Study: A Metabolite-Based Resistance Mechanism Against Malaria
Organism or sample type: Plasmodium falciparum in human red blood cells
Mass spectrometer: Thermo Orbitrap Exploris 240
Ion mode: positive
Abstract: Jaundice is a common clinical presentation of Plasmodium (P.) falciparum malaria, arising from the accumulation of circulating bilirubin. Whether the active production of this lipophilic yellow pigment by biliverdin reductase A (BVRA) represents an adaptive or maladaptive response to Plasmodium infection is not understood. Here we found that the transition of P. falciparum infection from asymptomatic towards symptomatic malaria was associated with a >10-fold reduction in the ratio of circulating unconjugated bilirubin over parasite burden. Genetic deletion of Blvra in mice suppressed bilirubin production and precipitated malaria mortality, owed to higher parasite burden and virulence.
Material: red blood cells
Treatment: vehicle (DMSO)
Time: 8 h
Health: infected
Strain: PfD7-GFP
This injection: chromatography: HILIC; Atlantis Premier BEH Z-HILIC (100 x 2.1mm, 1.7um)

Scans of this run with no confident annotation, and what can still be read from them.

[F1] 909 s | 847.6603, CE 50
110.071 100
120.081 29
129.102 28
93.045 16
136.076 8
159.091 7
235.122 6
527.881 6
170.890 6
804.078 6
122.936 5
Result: Fragments with one fitting formula: 159.091 C10H11N2+, 136.076 C8H10NO+, 129.102 C6H13N2O+, 120.081 C8H10N+, 110.071 C5H8N3+, 93.045 C5H5N2+. Often a marker: 120.081 (phenylalanine immonium), 110.071 (histidine immonium); isomers are possible. The spectrum may be mixed.

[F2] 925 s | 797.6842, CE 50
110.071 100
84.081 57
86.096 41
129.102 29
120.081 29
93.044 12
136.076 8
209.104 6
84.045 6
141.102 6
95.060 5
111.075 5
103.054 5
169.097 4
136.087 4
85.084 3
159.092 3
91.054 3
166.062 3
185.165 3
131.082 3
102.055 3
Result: Fragments with one fitting formula: 141.102 C7H13N2O+, 136.076 C8H10NO+, 129.102 C6H13N2O+, 120.081 C8H10N+, 110.071 C5H8N3+, 95.060 C5H7N2+, 93.044 C5H5N2+, 86.096 C5H12N+, 84.081 C5H10N+, 84.045 C4H6NO+. Often a marker: 120.081 (phenylalanine immonium), 110.071 (histidine immonium), 86.096 (leucine or isoleucine immonium); isomers are possible. The spectrum may be mixed.

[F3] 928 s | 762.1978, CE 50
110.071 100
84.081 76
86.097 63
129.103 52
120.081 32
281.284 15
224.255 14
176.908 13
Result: Fragments with one fitting formula: 120.081 C8H10N+, 110.071 C5H8N3+, 86.097 C5H12N+, 84.081 C5H10N+. Often a marker: 120.081 (phenylalanine immonium), 110.071 (histidine immonium), 86.097 (leucine or isoleucine immonium); isomers are possible.

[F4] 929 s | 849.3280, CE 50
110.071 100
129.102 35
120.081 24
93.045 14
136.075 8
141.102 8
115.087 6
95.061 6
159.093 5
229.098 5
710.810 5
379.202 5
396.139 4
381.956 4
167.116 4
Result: Fragments with one fitting formula: 141.102 C7H13N2O+, 136.075 C8H10NO+, 129.102 C6H13N2O+, 120.081 C8H10N+, 115.087 C5H11N2O+, 110.071 C5H8N3+, 95.061 C5H7N2+, 93.045 C5H5N2+. Often a marker: 120.081 (phenylalanine immonium), 110.071 (histidine immonium); isomers are possible. The spectrum may be mixed.

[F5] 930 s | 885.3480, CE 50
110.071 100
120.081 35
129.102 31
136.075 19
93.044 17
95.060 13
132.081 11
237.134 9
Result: Fragments with one fitting formula: 136.075 C8H10NO+, 132.081 C9H10N+, 129.102 C6H13N2O+, 120.081 C8H10N+, 110.071 C5H8N3+, 95.060 C5H7N2+, 93.044 C5H5N2+. Often a marker: 136.075 (tyrosine immonium), 120.081 (phenylalanine immonium), 110.071 (histidine immonium); isomers are possible. The spectrum may be mixed.

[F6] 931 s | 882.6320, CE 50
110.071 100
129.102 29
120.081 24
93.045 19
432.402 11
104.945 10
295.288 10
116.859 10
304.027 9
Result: Fragments with one fitting formula: 129.102 C6H13N2O+, 120.081 C8H10N+, 110.071 C5H8N3+, 93.045 C5H5N2+. Often a marker: 120.081 (phenylalanine immonium), 110.071 (histidine immonium); isomers are possible. The spectrum may be mixed.

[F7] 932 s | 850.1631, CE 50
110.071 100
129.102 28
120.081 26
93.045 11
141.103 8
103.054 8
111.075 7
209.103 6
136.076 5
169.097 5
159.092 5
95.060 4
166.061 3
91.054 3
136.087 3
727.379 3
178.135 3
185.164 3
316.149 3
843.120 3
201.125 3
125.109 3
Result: Fragments with one fitting formula: 169.097 C8H13N2O2+, 141.103 C7H13N2O+, 136.076 C8H10NO+, 129.102 C6H13N2O+, 120.081 C8H10N+, 110.071 C5H8N3+, 103.054 C8H7+, 93.045 C5H5N2+. Often a marker: 120.081 (phenylalanine immonium), 110.071 (histidine immonium); isomers are possible.

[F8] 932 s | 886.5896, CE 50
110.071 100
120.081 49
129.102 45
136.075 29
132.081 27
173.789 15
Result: Fragments with one fitting formula: 136.075 C8H10NO+, 132.081 C9H10N+, 129.102 C6H13N2O+, 120.081 C8H10N+, 110.071 C5H8N3+. Often a marker: 136.075 (tyrosine immonium), 120.081 (phenylalanine immonium), 110.071 (histidine immonium); isomers are possible.

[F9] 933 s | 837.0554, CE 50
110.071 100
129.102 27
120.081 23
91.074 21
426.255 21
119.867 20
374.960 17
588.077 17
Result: Fragments with one fitting formula: 129.102 C6H13N2O+, 110.071 C5H8N3+. Often a marker: 110.071 (histidine immonium); isomers are possible. The spectrum may be mixed.

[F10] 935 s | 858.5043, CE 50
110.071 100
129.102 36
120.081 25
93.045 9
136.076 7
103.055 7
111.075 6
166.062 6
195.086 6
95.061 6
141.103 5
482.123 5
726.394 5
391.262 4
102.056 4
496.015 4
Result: Fragments with one fitting formula: 136.076 C8H10NO+, 129.102 C6H13N2O+, 120.081 C8H10N+, 110.071 C5H8N3+, 103.055 C8H7+, 95.061 C5H7N2+, 93.045 C5H5N2+. Often a marker: 120.081 (phenylalanine immonium), 110.071 (histidine immonium); isomers are possible. The spectrum may be mixed.

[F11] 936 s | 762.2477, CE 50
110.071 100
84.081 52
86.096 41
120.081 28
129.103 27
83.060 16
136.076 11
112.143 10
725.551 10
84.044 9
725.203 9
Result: Fragments with one fitting formula: 136.076 C8H10NO+, 120.081 C8H10N+, 110.071 C5H8N3+, 86.096 C5H12N+, 84.081 C5H10N+, 84.044 C4H6NO+, 83.060 C4H7N2+. Often a marker: 120.081 (phenylalanine immonium), 110.071 (histidine immonium), 86.096 (leucine or isoleucine immonium); isomers are possible. The spectrum may be mixed.

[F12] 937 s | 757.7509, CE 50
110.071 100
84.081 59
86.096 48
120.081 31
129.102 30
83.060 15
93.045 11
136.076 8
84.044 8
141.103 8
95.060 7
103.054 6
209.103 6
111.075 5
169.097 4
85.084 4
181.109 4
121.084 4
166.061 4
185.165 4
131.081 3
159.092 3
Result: Fragments with one fitting formula: 141.103 C7H13N2O+, 136.076 C8H10NO+, 129.102 C6H13N2O+, 120.081 C8H10N+, 110.071 C5H8N3+, 103.054 C8H7+, 95.060 C5H7N2+, 93.045 C5H5N2+, 86.096 C5H12N+, 84.081 C5H10N+, 84.044 C4H6NO+, 83.060 C4H7N2+. Often a marker: 120.081 (phenylalanine immonium), 110.071 (histidine immonium), 86.096 (leucine or isoleucine immonium); isomers are possible. The spectrum may be mixed.

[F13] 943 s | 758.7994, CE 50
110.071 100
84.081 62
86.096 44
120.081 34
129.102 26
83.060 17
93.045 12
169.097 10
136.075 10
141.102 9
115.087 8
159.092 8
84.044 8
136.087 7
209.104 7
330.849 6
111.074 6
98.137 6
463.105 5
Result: Fragments with one fitting formula: 169.097 C8H13N2O2+, 141.102 C7H13N2O+, 136.087 C7H10N3+, 129.102 C6H13N2O+, 120.081 C8H10N+, 115.087 C5H11N2O+, 110.071 C5H8N3+, 93.045 C5H5N2+, 86.096 C5H12N+, 84.081 C5H10N+, 84.044 C4H6NO+, 83.060 C4H7N2+. Often a marker: 120.081 (phenylalanine immonium), 110.071 (histidine immonium), 86.096 (leucine or isoleucine immonium); isomers are possible. The spectrum may be mixed.

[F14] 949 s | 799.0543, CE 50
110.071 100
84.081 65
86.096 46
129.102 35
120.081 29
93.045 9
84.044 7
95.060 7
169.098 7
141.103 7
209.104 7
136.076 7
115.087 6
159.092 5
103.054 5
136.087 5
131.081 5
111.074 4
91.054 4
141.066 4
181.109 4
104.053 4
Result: Fragments with one fitting formula: 136.076 C8H10NO+, 129.102 C6H13N2O+, 120.081 C8H10N+, 115.087 C5H11N2O+, 110.071 C5H8N3+, 103.054 C8H7+, 95.060 C5H7N2+, 93.045 C5H5N2+, 86.096 C5H12N+, 84.081 C5H10N+, 84.044 C4H6NO+. Often a marker: 120.081 (phenylalanine immonium), 110.071 (histidine immonium), 86.096 (leucine or isoleucine immonium); isomers are possible. The spectrum may be mixed.

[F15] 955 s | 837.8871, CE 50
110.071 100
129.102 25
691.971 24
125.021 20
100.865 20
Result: Fragments with one fitting formula: 129.102 C6H13N2O+, 110.071 C5H8N3+. Often a marker: 110.071 (histidine immonium); isomers are possible. The spectrum may be mixed.

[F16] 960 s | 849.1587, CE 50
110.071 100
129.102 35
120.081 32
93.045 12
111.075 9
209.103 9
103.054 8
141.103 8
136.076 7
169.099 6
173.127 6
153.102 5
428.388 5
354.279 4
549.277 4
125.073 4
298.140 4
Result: Fragments with one fitting formula: 129.102 C6H13N2O+, 120.081 C8H10N+, 110.071 C5H8N3+, 103.054 C8H7+, 93.045 C5H5N2+. Often a marker: 120.081 (phenylalanine immonium), 110.071 (histidine immonium); isomers are possible.

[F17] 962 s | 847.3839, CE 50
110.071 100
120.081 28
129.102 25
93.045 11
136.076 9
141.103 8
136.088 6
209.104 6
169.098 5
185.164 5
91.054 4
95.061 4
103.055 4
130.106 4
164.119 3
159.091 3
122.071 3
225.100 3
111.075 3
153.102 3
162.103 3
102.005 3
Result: Fragments with one fitting formula: 129.102 C6H13N2O+, 120.081 C8H10N+, 110.071 C5H8N3+, 93.045 C5H5N2+. Often a marker: 120.081 (phenylalanine immonium), 110.071 (histidine immonium); isomers are possible. The spectrum may be mixed.

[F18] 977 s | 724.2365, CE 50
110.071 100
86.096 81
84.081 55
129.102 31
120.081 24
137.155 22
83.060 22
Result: Fragments with one fitting formula: 129.102 C6H13N2O+, 120.081 C8H10N+, 110.071 C5H8N3+, 86.096 C5H12N+, 84.081 C5H10N+, 83.060 C4H7N2+. Often a marker: 120.081 (phenylalanine immonium), 110.071 (histidine immonium), 86.096 (leucine or isoleucine immonium); isomers are possible. The spectrum may be mixed.

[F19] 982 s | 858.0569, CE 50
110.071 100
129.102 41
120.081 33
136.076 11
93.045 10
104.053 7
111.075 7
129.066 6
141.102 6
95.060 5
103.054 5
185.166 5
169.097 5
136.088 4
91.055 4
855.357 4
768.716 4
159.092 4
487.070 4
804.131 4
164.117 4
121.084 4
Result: Fragments with one fitting formula: 141.102 C7H13N2O+, 136.076 C8H10NO+, 129.102 C6H13N2O+, 120.081 C8H10N+, 110.071 C5H8N3+, 103.054 C8H7+, 95.060 C5H7N2+, 93.045 C5H5N2+. Often a marker: 120.081 (phenylalanine immonium), 110.071 (histidine immonium); isomers are possible.

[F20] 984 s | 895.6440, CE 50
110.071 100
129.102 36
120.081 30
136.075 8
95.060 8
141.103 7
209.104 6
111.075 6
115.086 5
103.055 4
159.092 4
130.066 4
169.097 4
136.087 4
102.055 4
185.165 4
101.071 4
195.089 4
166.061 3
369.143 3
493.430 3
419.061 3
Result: Fragments with one fitting formula: 136.075 C8H10NO+, 129.102 C6H13N2O+, 120.081 C8H10N+, 110.071 C5H8N3+, 95.060 C5H7N2+. Often a marker: 120.081 (phenylalanine immonium), 110.071 (histidine immonium); isomers are possible. The spectrum may be mixed.

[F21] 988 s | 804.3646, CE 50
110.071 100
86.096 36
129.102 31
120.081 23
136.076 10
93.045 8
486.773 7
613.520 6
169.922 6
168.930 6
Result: Fragments with one fitting formula: 136.076 C8H10NO+, 129.102 C6H13N2O+, 120.081 C8H10N+, 110.071 C5H8N3+, 93.045 C5H5N2+, 86.096 C5H12N+. Often a marker: 120.081 (phenylalanine immonium), 110.071 (histidine immonium), 86.096 (leucine or isoleucine immonium); isomers are possible.

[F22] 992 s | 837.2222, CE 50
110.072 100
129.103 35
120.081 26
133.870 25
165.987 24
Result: Fragments with one fitting formula: 120.081 C8H10N+, 110.072 C5H8N3+. Often a marker: 120.081 (phenylalanine immonium), 110.072 (histidine immonium); isomers are possible. The spectrum may be mixed.
